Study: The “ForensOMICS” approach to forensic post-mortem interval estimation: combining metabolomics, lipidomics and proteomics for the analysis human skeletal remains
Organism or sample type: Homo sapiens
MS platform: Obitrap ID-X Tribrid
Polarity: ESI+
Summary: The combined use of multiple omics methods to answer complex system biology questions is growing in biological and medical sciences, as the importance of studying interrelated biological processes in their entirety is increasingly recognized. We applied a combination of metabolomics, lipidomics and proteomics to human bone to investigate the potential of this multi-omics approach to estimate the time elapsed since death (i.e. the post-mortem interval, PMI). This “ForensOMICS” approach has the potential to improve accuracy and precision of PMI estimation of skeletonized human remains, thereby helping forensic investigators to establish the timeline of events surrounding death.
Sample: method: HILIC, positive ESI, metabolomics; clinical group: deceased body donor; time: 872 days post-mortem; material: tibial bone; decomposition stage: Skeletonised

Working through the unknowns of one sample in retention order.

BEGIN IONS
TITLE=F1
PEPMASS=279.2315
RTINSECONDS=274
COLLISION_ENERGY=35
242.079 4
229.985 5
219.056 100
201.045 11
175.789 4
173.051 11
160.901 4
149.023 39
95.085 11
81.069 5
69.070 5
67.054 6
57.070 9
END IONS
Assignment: The ion is C18H31O2+. Another ion of the same compound would help confirm this. The spectrum may be mixed.

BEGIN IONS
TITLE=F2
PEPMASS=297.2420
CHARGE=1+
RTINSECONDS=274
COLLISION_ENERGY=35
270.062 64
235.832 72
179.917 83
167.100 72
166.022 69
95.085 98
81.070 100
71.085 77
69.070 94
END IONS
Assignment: Tentatively the lipid FA 18:2;O (C18H32O3, [M+H]+).
Peaks: 95.085 = C7H11+ | 81.070 = C6H9+ | 71.085 = C5H11+ | 69.070 = C5H9+

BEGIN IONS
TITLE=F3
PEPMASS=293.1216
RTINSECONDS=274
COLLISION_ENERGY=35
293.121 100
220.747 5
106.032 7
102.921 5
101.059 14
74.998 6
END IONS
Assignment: Ion formula probably C11H18N4NaO4+. This scan alone may not settle the call.

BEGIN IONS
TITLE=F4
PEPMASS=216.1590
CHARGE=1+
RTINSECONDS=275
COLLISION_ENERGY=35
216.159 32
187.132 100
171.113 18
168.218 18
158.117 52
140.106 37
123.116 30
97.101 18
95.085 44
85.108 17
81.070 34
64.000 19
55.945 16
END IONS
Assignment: Ion formula probably C11H22NO3+.
Peaks: 216.159 = precursor | 187.132 = C10H19O3+ (CH3N lost) | 158.117 = C8H16NO2+ (C3H6O lost) | 140.106 = C8H14NO+ (C3H8O2 lost) | 123.116 = C9H15+ (C2H7NO3 lost) | 97.101 = C7H13+ | 95.085 = C7H11+ | 81.070 = C6H9+

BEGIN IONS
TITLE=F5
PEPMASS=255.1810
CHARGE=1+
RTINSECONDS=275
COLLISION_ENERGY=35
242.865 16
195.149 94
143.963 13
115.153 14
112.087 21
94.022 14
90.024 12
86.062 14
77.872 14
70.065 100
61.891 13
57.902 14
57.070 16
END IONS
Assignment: The ion is C12H23N4O2+. This scan alone may not settle the call.
Peaks: 195.149 = C11H19N2O+ (CH4N2O lost) | 112.087 = C5H10N3+ | 70.065 = C4H8N+ | 57.070 = C4H9+

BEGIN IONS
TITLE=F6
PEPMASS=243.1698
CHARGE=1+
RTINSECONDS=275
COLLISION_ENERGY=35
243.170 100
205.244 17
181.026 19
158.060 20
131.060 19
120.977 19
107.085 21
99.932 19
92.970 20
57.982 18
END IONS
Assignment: Ion formula probably C12H23N2O3+. This scan alone may not settle the call.

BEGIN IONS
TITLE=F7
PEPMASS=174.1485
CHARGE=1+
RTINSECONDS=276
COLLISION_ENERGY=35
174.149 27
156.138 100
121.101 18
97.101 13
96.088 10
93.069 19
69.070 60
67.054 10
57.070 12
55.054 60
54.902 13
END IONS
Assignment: [M+H]+ of C9H19NO2; best candidate, uncertain: 9-aminononanoic acid, NCCCCCCCCC(=O)O.
Chance of each structure for C9H19NO2 [M+H]+: 9-aminononanoic acid, NCCCCCCCCC(=O)O, p=62% | something else, p=38%
Peaks: 174.149 = precursor | 156.138 = C9H18NO+ (H2O lost) | 121.101 = C9H13+ (2 H2O + NH3 lost) | 97.101 = C7H13+ (C2H7NO2 lost) | 93.069 = C7H9+ (C2H11NO2 lost) | 69.070 = C5H9+ | 67.054 = C5H7+ | 57.070 = C4H9+ | 55.054 = C4H7+

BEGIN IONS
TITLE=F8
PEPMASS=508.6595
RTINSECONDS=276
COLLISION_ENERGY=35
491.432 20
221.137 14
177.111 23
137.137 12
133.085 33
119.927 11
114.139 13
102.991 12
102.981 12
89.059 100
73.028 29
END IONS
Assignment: Unknown. The spectrum may be mixed.

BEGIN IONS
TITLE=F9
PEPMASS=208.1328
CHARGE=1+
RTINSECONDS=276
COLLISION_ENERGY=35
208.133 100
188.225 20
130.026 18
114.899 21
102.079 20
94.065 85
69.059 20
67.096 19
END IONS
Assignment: Ion formula probably C12H18NO2+.

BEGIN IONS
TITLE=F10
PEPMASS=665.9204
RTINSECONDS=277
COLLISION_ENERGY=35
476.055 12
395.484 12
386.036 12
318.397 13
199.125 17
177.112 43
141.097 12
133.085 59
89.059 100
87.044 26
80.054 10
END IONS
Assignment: No annotation. The spectrum may be mixed.

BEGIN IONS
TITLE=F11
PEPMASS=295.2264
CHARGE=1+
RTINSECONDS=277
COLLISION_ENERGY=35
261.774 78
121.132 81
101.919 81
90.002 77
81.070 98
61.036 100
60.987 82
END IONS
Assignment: The ion is C18H31O3+. This scan alone may not settle the call. Some main peaks are unassigned, so the spectrum may be mixed.

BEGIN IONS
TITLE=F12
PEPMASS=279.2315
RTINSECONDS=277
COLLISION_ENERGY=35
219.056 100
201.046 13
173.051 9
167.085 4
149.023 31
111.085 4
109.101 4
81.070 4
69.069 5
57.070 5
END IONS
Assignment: Ion formula probably C18H31O2+. Another ion of the same compound would help confirm this. The spectrum may be mixed.

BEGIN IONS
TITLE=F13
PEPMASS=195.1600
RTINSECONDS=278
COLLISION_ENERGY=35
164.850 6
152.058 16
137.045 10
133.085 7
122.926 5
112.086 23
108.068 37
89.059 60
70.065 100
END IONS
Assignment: Ion formula probably C10H19N4+. The spectrum may be mixed.
Peaks: 112.086 = C5H10N3+ (C5H9N lost) | 108.068 = C6H8N2+• | 70.065 = C4H8N+

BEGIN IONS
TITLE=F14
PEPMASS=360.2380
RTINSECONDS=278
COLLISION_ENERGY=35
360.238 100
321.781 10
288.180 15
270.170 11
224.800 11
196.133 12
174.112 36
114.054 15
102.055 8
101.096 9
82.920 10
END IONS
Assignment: Unknown.

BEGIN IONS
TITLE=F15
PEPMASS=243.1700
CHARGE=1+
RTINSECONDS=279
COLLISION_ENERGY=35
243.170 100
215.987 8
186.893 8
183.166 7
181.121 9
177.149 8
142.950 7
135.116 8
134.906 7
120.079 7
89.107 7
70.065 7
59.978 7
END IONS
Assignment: Ion formula probably C12H23N2O3+. This scan alone may not settle the call.

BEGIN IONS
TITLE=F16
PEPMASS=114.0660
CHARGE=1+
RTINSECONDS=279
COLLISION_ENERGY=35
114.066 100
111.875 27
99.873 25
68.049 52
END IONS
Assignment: C4H8N3O+; most likely C4H7N3O as [M+H]+. No structure assigned. The spectrum may be mixed.

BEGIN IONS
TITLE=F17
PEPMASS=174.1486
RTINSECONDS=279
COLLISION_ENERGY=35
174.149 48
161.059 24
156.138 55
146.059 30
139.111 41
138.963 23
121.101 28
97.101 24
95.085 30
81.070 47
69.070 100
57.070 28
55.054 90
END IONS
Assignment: [M+H]+ of C9H19NO2; best candidate, uncertain: 9-aminononanoic acid, NCCCCCCCCC(=O)O.
Chance of each structure for C9H19NO2 [M+H]+: 9-aminononanoic acid, NCCCCCCCCC(=O)O, p=59% | something else, p=41%
Peaks: 174.149 = precursor | 156.138 = C9H18NO+ (H2O lost) | 139.111 = C9H15O+ (H2O + NH3 lost) | 121.101 = C9H13+ (2 H2O + NH3 lost) | 97.101 = C7H13+ (C2H7NO2 lost) | 95.085 = C7H11+ (C2H9NO2 lost) | 81.070 = C6H9+ (C3H11NO2 lost) | 69.070 = C5H9+ | 57.070 = C4H9+ | 55.054 = C4H7+

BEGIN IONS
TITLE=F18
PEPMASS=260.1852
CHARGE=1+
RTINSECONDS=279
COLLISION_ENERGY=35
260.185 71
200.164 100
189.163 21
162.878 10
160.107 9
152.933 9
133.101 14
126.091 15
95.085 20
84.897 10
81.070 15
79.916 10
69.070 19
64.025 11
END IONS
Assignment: Ion formula probably C13H26NO4+. The spectrum may be mixed.
Peaks: 260.185 = precursor | 200.164 = C11H22NO2+ (C2H4O2 lost) | 133.101 = C10H13+ | 126.091 = C7H12NO+ | 95.085 = C7H11+ | 81.070 = C6H9+ | 69.070 = C5H9+

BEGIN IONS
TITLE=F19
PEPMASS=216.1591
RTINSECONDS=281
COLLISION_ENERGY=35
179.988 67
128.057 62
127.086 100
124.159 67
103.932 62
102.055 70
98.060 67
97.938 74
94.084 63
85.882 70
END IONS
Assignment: Ion formula probably C11H22NO3+. Some main peaks are unassigned, so the spectrum may be mixed.

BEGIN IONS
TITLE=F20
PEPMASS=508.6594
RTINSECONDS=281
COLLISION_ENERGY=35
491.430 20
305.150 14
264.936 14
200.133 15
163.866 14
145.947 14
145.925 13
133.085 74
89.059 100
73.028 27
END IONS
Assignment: Unknown. The spectrum may be mixed.

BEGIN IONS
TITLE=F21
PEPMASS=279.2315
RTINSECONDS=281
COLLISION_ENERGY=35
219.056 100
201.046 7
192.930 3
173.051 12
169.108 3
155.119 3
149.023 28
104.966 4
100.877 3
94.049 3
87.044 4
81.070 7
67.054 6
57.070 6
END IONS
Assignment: Ion formula probably C18H31O2+. Another ion of the same compound would help confirm this. The spectrum may be mixed.

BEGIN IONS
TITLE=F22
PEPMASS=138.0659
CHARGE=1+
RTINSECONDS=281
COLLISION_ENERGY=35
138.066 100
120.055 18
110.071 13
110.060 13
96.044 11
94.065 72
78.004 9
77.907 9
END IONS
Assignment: C6H8N3O+; most likely C6H7N3O as [M+H]+. No structure assigned.
